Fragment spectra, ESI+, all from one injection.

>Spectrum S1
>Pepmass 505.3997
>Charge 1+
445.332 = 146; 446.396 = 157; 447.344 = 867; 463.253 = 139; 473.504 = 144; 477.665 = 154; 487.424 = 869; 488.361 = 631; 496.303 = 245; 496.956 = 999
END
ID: Best ion formula, uncertain: C30H53N2O4+. This scan alone may not settle the call. Observed at 1309 s.

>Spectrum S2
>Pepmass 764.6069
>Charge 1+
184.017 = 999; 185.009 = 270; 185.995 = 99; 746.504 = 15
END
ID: Best ion formula, uncertain: C42H85NO8P+. What was isolated is the M+2 isotope of that ion. Observed at 1313 s.

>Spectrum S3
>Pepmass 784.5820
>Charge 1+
95.085 = 13; 146.982 = 999 (C2H5NaO4P+); 239.238 = 19; 441.238 = 57 (C21H39NaO6P+); 469.270 = 19; 506.361 = 13; 579.535 = 574; 601.518 = 663 (C37H70NaO4+); 725.510 = 244 (C39H75NaO8P+ (loss of C3H9N)); 784.584 = 106 (precursor)
END
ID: Best ion formula, uncertain: C42H84NNaO8P+. Class: Glycerophospholipids. (p = 0.63). Observed at 1314 s.

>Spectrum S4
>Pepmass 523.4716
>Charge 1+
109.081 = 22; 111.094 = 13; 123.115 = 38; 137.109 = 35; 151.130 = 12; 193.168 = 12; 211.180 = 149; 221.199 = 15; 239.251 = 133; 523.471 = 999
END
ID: Ion formula C33H63O4+; adduct and structure open. This scan alone may not settle the call. Observed at 1315 s.

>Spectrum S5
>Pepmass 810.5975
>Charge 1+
146.982 = 999 (C2H5NaO4P+); 184.074 = 67; 467.255 = 59 (C23H41NaO6P+); 605.552 = 469 (C39H73O4+); 606.556 = 134; 627.534 = 647; 628.538 = 190; 751.526 = 176 (C41H77NaO8P+ (loss of C3H9N)); 752.532 = 56; 810.601 = 62 (precursor)
END
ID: Ion formula C44H86NNaO8P+; adduct and structure open. This scan alone may not settle the call. (p = 0.92). Observed at 1317 s.

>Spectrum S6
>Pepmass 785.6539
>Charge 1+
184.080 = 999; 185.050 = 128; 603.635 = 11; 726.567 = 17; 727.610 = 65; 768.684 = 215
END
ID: Ion formula C45H90N2O6P+; adduct and structure open. This scan alone may not settle the call. Some main peaks are unassigned, so the spectrum may be mixed. Observed at 1320 s.

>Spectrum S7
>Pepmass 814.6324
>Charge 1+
184.000 = 999 (C3H7NO6P+); 184.998 = 29; 185.978 = 20; 470.504 = 31; 753.555 = 20; 754.568 = 105; 755.606 = 62; 758.596 = 60; 796.742 = 57; 797.737 = 29
END
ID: C46H89NO8P+; most likely C46H88NO8P as [M+H]+. No structure assigned. Class: Glycerophospholipids. This scan alone may not settle the call. (p = 0.92). Observed at 1324 s.

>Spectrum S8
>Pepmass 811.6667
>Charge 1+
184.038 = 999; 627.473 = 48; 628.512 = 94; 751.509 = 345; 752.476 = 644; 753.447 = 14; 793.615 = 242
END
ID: Best ion formula, uncertain: C47H92N2O6P+. This scan alone may not settle the call. Some main peaks are unassigned, so the spectrum may be mixed. Observed at 1325 s.

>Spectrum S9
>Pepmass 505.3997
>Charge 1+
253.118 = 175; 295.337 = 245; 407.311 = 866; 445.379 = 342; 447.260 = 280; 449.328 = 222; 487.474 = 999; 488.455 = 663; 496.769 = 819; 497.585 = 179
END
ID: Best ion formula, uncertain: C30H53N2O4+. This scan alone may not settle the call. Some main peaks are unassigned, so the spectrum may be mixed. Observed at 1331 s.

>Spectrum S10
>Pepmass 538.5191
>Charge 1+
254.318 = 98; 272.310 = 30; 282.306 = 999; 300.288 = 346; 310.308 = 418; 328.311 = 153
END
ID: Best ion formula, uncertain: C34H68NO3+. Some main peaks are unassigned, so the spectrum may be mixed. Observed at 1333 s.

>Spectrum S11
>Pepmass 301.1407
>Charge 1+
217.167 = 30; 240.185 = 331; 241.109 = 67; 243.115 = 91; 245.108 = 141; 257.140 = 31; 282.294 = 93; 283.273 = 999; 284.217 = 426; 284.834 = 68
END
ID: Ion formula C16H22NaO4+; adduct and structure open. Another ion of the same compound would help confirm this. Observed at 1334 s.

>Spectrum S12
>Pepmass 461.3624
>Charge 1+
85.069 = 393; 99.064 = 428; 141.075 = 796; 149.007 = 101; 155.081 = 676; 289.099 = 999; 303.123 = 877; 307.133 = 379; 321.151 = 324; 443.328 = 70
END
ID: Ion formula C29H49O4+; adduct and structure open. This scan alone may not settle the call. Some main peaks are unassigned, so the spectrum may be mixed. Observed at 1338 s.

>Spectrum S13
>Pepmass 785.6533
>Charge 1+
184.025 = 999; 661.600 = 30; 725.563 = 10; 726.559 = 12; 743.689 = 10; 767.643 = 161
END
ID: Best ion formula, uncertain: C45H90N2O6P+. This scan alone may not settle the call. Observed at 1341 s.

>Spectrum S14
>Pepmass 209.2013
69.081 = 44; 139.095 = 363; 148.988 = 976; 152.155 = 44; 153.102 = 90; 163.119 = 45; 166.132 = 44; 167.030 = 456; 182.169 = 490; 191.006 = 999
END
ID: Ion formula C13H25N2+; adduct and structure open. This scan alone may not settle the call. Some main peaks are unassigned, so the spectrum may be mixed. Observed at 1348 s.

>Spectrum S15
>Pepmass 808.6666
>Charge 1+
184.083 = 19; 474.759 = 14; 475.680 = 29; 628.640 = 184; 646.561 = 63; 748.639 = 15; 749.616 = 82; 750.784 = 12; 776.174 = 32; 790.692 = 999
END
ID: Ion formula C48H90NO8+; adduct and structure open. This scan alone may not settle the call. Some main peaks are unassigned, so the spectrum may be mixed. Observed at 1350 s.

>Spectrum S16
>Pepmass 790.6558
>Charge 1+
184.074 = 16; 250.254 = 117 (C17H32N+); 252.270 = 27; 262.254 = 999 (C18H32N+); 264.269 = 259 (C18H34N+); 280.264 = 115 (C18H34NO+); 282.280 = 27; 610.594 = 31; 612.610 = 51 (C42H78NO+); 628.604 = 35
END
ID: Tentatively the lipid HexCer 42:3;O2 (C48H89NO8, [M+H-H2O]+). (p = 0.57). Observed at 1351 s.

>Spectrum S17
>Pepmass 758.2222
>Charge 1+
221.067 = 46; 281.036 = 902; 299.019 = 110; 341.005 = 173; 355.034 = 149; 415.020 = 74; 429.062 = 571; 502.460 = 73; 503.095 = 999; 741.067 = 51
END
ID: Likely siloxane background ion. This scan alone may not settle the call. (p = 0.93). Observed at 1364 s.

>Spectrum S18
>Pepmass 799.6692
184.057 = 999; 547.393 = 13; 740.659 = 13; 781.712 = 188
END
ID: Best ion formula, uncertain: C46H92N2O6P+. This scan alone may not settle the call. Some main peaks are unassigned, so the spectrum may be mixed. Observed at 1366 s.

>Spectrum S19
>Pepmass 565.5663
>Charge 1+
281.296 = 234 (C18H37N2+); 282.280 = 997 (C18H36NO+); 283.282 = 17; 299.306 = 351 (C18H39N2O+); 309.327 = 229 (C20H41N2+); 310.311 = 999 (C20H40NO+); 311.315 = 19; 327.338 = 346 (C20H43N2O+); 565.569 = 22 (precursor)
END
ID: Likely N-[2-(hexadecanoylamino)ethyl]octadecanamide, CCCCCCCCCCCCCCCCCC(=O)NCCNC(=O)CCCCCCCCCCCCCCC or a close isomer (C36H72N2O2, [M+H]+). Class: Fatty Acyls. (p = 0.73). Observed at 1367 s.
Candidates for C36H72N2O2 [M+H]+, with the chance of each: N-[2-(hexadecanoylamino)ethyl]octadecanamide, CCCCCCCCCCCCCCCCCC(=O)NCCNC(=O)CCCCCCCCCCCCCCC 0.73; not listed 0.27

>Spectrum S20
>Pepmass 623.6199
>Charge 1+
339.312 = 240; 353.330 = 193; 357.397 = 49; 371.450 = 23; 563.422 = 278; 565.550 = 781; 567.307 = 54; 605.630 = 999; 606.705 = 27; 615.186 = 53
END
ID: Likely inorganic or metal-containing ion. This scan alone may not settle the call. (p = 0.78). Observed at 1370 s.

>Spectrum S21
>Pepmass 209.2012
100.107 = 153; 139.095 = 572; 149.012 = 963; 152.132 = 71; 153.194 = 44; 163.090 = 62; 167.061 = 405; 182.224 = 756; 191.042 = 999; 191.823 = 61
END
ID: Ion formula C13H25N2+; adduct and structure open. This scan alone may not settle the call. Some main peaks are unassigned, so the spectrum may be mixed. Observed at 1374 s.

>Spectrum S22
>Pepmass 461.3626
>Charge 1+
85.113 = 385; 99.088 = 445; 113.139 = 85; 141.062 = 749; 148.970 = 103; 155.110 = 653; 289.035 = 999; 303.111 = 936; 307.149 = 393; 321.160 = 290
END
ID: Ion formula C29H49O4+; adduct and structure open. This scan alone may not settle the call. Some main peaks are unassigned, so the spectrum may be mixed. Observed at 1376 s.

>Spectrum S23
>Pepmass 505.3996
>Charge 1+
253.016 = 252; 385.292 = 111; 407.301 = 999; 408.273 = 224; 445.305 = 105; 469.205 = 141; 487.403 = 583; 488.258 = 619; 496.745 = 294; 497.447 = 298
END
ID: Best ion formula, uncertain: C30H53N2O4+. This scan alone may not settle the call. Observed at 1381 s.

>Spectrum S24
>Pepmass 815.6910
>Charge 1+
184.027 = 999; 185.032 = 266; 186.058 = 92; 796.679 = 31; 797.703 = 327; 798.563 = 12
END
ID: Best ion formula, uncertain: C47H94N2O6P+. What was isolated is the M+2 isotope of that ion. Observed at 1387 s.

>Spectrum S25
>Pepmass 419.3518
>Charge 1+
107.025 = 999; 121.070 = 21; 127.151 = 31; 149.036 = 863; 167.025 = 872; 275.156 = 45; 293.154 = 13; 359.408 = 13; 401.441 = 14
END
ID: Best ion formula, uncertain: C27H47O3+. This scan alone may not settle the call. Some main peaks are unassigned, so the spectrum may be mixed. Observed at 1400 s.

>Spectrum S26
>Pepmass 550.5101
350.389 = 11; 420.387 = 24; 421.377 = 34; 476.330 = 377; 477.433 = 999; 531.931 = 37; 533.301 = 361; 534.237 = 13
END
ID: Best ion formula, uncertain: C35H66NO3+. What was isolated is the M+2 isotope of that ion. (p = 0.52). Observed at 1401 s.

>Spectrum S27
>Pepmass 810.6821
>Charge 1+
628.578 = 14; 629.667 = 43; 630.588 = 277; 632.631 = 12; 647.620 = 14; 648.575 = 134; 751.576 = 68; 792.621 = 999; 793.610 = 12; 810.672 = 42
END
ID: Ion formula C48H92NO8+; adduct and structure open. This scan alone may not settle the call. Some main peaks are unassigned, so the spectrum may be mixed. Observed at 1403 s.

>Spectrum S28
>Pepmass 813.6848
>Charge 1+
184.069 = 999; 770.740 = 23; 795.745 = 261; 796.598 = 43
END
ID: Best ion formula, uncertain: C47H94N2O6P+. Observed at 1406 s.

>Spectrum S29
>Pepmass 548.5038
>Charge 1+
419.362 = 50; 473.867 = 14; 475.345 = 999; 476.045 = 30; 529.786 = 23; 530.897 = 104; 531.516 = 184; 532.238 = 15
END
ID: Ion formula C35H66NO3+; adduct and structure open. This scan alone may not settle the call. Some main peaks are unassigned, so the spectrum may be mixed. Observed at 1409 s.

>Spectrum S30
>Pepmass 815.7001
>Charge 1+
184.016 = 999 (C7H7NO3P+); 185.087 = 13; 796.611 = 22; 797.734 = 132; 798.619 = 17; 799.732 = 18; 815.694 = 287 (precursor)
END
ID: Best ion formula, uncertain: C47H96N2O6P+. (p = 0.89). Observed at 1409 s.

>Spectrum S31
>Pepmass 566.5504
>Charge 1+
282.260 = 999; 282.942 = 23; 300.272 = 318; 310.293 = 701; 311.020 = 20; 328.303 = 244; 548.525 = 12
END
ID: Ion formula C36H72NO3+; adduct and structure open. This scan alone may not settle the call. Some main peaks are unassigned, so the spectrum may be mixed. Observed at 1411 s.

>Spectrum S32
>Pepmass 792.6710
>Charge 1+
250.254 = 116 (C17H32N+); 262.254 = 999 (C18H32N+); 263.257 = 23; 264.269 = 70 (C18H34N+); 280.264 = 117 (C18H34NO+); 368.390 = 28; 600.610 = 15; 612.610 = 33; 614.625 = 46 (C42H80NO+); 630.621 = 38
END
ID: Tentatively the lipid HexCer 42:2;O2 (C48H91NO8, [M+H-H2O]+). (p = 0.61). Observed at 1415 s.

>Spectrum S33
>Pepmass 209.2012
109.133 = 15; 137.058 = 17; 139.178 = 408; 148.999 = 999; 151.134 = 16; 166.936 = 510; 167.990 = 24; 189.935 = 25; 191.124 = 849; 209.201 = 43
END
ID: Ion formula C13H25N2+; adduct and structure open. This scan alone may not settle the call. Some main peaks are unassigned, so the spectrum may be mixed. Observed at 1419 s.

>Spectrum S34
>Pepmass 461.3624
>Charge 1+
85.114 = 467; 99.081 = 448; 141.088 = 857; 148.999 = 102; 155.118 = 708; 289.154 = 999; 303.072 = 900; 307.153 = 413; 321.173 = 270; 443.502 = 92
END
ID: Ion formula C29H49O4+; adduct and structure open. This scan alone may not settle the call. Some main peaks are unassigned, so the spectrum may be mixed. Observed at 1419 s.

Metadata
Source: Homo sapiens
Acquired on: LTQ Velos ETD
Preparation in this study: Modified Folch (MPLEx) extraction of 200 µL CSF; lipids reconstituted in methanol, CSH C18 UPLC, Velos-ETD Orbitrap, positive mode, HCD and CID fragmentation.
Method: lipidomics LC-MS/MS positive mode
Material: cerebrospinal fluid
Clinical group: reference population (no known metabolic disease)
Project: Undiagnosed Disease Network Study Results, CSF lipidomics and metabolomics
